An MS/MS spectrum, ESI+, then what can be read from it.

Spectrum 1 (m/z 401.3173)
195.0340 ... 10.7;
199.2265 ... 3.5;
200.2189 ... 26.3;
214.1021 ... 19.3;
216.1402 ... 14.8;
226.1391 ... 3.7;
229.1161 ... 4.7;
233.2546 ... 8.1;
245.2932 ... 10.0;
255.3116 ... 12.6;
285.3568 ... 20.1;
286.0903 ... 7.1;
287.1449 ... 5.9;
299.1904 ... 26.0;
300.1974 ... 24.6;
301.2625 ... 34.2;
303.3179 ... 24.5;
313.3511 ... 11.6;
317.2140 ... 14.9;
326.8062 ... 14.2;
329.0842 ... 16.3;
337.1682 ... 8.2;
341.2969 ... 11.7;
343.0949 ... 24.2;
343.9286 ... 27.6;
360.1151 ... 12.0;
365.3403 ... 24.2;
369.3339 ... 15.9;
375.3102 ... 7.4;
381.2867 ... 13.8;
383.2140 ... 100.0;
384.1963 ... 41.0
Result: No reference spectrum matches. No confident formula. Precursor loses HCl to 365.3403, C2H4O2 to 341.2969. Observed at 7.3 min.

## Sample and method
Organism or sample type: Mus musculus
Mass spectrometer: LTQ Orbitrap Velos
Preparation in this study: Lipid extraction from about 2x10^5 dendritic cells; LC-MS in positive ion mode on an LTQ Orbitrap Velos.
Sample: time: 4 h; material: dendritic cells; treatment: West Nile virus wild type (WNV-NY); method: lipidomics, positive mode, LTQ Orbitrap Velos
Data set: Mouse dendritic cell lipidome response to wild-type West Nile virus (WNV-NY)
